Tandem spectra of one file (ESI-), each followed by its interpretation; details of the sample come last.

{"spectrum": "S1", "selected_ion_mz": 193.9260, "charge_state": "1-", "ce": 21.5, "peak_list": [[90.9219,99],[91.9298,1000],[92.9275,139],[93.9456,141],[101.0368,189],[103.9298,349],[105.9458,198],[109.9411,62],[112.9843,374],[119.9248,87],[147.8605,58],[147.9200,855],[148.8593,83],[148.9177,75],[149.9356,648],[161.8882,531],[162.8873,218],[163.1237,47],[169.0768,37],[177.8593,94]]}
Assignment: Likely inorganic or metal-containing ion. (p = 0.80). Elutes at 1748 s.

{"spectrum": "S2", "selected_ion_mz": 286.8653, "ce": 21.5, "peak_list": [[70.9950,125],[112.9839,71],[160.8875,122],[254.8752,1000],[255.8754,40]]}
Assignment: Likely inorganic or metal-containing ion. This scan alone may not settle the call. (p = 0.78). Elutes at 1748 s.

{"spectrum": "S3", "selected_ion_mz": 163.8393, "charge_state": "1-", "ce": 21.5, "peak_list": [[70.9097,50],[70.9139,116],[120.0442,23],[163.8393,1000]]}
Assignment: Likely inorganic or metal-containing ion. (p = 0.80). Elutes at 1748 s.

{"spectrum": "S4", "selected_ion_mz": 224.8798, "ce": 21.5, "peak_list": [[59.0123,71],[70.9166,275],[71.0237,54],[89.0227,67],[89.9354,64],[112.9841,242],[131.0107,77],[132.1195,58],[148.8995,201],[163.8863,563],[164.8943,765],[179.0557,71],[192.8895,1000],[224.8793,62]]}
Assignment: Likely inorganic or metal-containing ion. (p = 0.80). Elutes at 1749 s.

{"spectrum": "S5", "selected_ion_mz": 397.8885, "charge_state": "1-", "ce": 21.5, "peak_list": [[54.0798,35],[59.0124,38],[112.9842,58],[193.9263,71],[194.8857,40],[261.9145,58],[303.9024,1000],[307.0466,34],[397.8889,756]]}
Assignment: Likely inorganic or metal-containing ion. (p = 0.80). Elutes at 1749 s.

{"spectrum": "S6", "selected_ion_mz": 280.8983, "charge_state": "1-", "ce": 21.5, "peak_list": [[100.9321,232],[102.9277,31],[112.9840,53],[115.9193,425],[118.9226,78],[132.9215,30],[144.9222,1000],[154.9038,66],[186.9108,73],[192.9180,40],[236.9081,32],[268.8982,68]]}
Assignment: Likely inorganic or metal-containing ion. (p = 0.80). Elutes at 1750 s.

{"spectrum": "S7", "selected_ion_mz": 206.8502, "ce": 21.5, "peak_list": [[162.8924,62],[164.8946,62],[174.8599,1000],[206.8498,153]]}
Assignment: Likely inorganic or metal-containing ion. (p = 0.80). Elutes at 1750 s.

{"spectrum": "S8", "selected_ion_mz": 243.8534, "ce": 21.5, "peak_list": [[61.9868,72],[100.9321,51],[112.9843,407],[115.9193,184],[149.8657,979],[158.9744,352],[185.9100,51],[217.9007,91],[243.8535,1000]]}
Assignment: Likely inorganic or metal-containing ion. (p = 0.80). Elutes at 1750 s.

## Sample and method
Organism or sample type: Solanum lycopersicum
MS platform: Thermo Q Exactive Plus Orbitrap
Preparation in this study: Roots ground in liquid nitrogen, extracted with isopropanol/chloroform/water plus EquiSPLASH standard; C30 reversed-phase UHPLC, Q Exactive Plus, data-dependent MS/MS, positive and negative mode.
Material: roots
Method: C30 reversed phase, negative mode
Treatment: control (no waterlogging)
Strain: Moneymaker
Extract: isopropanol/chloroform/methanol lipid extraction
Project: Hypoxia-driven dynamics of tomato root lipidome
